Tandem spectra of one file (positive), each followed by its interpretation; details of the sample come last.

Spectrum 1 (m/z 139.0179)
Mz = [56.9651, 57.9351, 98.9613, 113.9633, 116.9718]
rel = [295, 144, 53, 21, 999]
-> Likely inorganic or metal-containing ion. Retention time: 480 s.

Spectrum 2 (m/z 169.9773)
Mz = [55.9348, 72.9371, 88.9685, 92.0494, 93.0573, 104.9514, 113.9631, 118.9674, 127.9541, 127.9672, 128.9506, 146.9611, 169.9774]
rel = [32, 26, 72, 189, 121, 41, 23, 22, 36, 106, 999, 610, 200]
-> Likely inorganic or metal-containing ion. Retention time: 480 s.

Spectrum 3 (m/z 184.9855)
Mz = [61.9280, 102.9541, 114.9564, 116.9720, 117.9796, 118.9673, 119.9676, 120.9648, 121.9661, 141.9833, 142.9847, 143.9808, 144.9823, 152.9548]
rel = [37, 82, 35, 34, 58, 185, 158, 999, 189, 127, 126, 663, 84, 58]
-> Likely inorganic or metal-containing ion. Retention time: 481 s.

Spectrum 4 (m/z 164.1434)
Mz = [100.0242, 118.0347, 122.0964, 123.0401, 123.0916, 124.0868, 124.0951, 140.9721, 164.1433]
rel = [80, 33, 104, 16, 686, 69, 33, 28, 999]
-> Likely formula C11H17N ([M+H]+, ion C11H18N+). Retention time: 481 s.

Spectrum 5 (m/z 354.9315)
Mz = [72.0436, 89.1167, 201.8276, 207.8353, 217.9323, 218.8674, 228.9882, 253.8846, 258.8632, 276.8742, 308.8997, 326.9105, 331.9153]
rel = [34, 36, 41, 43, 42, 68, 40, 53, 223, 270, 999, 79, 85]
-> Likely inorganic or metal-containing ion. Retention time: 481 s.

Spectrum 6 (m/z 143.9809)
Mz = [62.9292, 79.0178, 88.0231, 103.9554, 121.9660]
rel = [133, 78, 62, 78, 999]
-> Likely inorganic or metal-containing ion. Retention time: 481 s.

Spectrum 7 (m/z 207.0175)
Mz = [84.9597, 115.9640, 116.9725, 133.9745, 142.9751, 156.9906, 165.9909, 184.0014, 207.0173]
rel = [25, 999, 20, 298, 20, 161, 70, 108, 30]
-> Likely inorganic or metal-containing ion. Retention time: 482 s.

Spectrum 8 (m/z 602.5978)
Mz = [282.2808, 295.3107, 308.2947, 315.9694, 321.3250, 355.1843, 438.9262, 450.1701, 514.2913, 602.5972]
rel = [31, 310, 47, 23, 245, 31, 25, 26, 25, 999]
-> Best ion formula, uncertain: C39H76N3O+. Retention time: 482 s.
Chance of each structure for C39H75N3O [M+H]+: 0.19 CCCCCCCCC=CCCCCCCCC(=O)NC(C)N1CCN=C1CCCCCCCCCCCCCCCC (in silico); 0.81 not listed
Assigned peaks: 295.3107 = C19H39N2+; 308.2947 = C20H38NO+; 321.3250 = C21H41N2+; 602.5972 = C39H76N3O+ (precursor)

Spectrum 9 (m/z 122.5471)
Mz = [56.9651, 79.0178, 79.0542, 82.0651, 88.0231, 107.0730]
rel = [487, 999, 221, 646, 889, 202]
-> Not annotated. Retention time: 482 s.

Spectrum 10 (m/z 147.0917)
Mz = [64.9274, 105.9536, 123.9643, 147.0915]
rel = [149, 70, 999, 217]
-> Likely inorganic or metal-containing ion. Retention time: 482 s.

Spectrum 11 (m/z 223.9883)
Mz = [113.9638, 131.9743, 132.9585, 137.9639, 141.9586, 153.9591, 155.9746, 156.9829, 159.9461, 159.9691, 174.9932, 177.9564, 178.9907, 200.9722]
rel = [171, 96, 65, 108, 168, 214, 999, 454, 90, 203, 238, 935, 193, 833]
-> Likely inorganic or metal-containing ion. Retention time: 482 s.

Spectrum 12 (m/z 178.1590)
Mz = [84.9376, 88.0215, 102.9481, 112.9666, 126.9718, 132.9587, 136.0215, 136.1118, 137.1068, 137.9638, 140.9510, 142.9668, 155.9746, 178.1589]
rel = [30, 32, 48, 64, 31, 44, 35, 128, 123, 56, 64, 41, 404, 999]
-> Mass differences fit C3H6 to 136.1118. Retention time: 483 s.

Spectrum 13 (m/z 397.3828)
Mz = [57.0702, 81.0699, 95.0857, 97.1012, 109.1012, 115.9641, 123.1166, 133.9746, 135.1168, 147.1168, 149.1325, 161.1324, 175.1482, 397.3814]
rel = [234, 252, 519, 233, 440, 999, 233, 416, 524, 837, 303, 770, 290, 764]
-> Best ion formula, uncertain: C29H49+. Likely class: Steroids and steroid derivatives. Retention time: 483 s.
Assigned peaks: 57.0702 = C4H9+; 81.0699 = C6H9+; 95.0857 = C7H11+; 97.1012 = C7H13+; 109.1012 = C8H13+; 123.1166 = C9H15+; 135.1168 = C10H15+; 147.1168 = C11H15+; 149.1325 = C11H17+; 161.1324 = C12H17+; 175.1482 = C13H19+; 397.3814 = C29H49+ (precursor)

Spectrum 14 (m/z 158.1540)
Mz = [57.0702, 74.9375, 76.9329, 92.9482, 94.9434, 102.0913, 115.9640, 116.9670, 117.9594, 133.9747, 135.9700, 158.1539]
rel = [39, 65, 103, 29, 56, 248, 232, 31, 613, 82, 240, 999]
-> Best ion formula, uncertain: C9H20NO+. Retention time: 484 s.

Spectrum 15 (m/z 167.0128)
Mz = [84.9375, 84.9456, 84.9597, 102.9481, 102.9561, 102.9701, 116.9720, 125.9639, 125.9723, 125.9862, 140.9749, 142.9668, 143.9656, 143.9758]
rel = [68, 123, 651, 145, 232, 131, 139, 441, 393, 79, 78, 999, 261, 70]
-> Likely inorganic or metal-containing ion. Retention time: 484 s.

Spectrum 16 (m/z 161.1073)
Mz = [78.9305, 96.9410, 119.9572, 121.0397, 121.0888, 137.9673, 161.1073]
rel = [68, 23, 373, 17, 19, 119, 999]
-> Best ion formula, uncertain: C10H13N2+. This scan alone may not settle the call. Retention time: 484 s.

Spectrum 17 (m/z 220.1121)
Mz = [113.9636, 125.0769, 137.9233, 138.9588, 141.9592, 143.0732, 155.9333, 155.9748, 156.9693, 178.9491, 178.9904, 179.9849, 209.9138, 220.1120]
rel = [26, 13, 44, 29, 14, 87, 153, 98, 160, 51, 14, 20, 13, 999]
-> Likely formula C16H13N ([M+H]+, ion C16H14N+). Retention time: 485 s.

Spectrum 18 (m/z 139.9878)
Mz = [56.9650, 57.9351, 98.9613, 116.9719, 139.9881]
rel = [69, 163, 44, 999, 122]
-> Likely inorganic or metal-containing ion. Retention time: 485 s.

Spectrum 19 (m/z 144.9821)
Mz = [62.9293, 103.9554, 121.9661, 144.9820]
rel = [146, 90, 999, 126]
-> Likely inorganic or metal-containing ion. Retention time: 485 s.

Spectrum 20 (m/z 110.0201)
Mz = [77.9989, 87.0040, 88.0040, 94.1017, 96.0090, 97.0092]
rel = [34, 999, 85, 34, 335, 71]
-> Probably not a sample metabolite as such: magnesium adduct ion, MgC2H4N3O+. This scan alone may not settle the call. Retention time: 485 s.

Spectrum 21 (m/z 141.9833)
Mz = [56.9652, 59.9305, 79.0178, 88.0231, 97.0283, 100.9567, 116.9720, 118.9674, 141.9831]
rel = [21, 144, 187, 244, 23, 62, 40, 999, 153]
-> Likely inorganic or metal-containing ion. This scan alone may not settle the call. Retention time: 485 s.

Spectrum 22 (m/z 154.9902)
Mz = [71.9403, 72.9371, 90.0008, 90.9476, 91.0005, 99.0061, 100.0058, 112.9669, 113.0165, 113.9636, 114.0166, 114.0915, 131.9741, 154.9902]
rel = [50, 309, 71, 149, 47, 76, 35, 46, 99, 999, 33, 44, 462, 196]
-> Likely inorganic or metal-containing ion. Retention time: 486 s.

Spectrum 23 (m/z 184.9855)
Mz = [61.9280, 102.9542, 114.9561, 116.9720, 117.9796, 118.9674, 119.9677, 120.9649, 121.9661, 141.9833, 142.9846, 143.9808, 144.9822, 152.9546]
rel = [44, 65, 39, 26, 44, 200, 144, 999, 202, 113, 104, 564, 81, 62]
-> Likely inorganic or metal-containing ion. Retention time: 487 s.

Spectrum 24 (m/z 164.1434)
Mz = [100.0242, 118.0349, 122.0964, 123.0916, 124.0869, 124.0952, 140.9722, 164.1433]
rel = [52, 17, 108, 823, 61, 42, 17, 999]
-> Likely formula C11H17N ([M+H]+, ion C11H18N+). Retention time: 487 s.

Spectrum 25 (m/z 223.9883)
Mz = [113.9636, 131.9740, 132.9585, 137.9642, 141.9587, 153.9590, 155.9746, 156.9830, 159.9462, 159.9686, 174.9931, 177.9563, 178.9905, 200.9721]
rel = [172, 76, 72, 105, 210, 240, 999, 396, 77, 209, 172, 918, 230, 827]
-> Likely inorganic or metal-containing ion. Retention time: 488 s.

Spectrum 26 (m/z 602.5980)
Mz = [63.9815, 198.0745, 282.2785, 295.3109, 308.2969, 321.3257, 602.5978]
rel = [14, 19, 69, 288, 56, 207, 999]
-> Best ion formula, uncertain: C39H76N3O+. Retention time: 489 s.
Chance of each structure for C39H75N3O [M+H]+: 0.19 CCCCCCCCC=CCCCCCCCC(=O)NC(C)N1CCN=C1CCCCCCCCCCCCCCCC (in silico); 0.81 not listed
Assigned peaks: 282.2785 = C18H36NO+; 295.3109 = C19H39N2+; 321.3257 = C21H41N2+; 602.5978 = C39H76N3O+ (precursor)

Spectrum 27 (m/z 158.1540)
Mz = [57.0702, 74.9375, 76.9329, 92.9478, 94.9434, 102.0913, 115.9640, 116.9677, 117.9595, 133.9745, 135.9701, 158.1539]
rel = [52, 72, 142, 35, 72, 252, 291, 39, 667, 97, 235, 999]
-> Best ion formula, uncertain: C9H20NO+. Much of the strong signal is not assigned to this ion. Retention time: 489 s.

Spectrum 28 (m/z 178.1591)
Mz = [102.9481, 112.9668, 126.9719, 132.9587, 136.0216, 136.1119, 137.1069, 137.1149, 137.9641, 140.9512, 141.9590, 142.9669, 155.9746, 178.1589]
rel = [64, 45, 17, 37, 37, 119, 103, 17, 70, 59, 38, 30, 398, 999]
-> Mass differences fit C3H6 to 136.1119. Retention time: 489 s.

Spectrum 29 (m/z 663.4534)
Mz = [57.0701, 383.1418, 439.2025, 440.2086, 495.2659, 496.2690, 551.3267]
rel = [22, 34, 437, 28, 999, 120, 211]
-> Likely Tris(2,4-di-tert-butylphenyl)phosphate, CC(C)(C)c1ccc(OP(=O)(Oc2ccc(C(C)(C)C)cc2C(C)(C)C)Oc2ccc(C(C)(C)C)cc2C(C)(C)C)c(C(C)(C)C)c1 (C42H63O4P, [M+H]+). Retention time: 489 s.
Chance of each structure for C42H63O4P [M+H]+: 0.81 Tris(2,4-di-tert-butylphenyl)phosphate, CC(C)(C)c1ccc(OP(=O)(Oc2ccc(C(C)(C)C)cc2C(C)(C)C)Oc2ccc(C(C)(C)C)cc2C(C)(C)C)c(C(C)(C)C)c1; 0.19 not listed
Assigned peaks: 439.2025 = C26H32O4P+; 495.2659 = C30H40O4P+; 551.3267 = C34H48O4P+

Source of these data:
Acquired on: Q Exactive
Run type: blank
Method: LC-MS/MS, Q Exactive, DDA
Study: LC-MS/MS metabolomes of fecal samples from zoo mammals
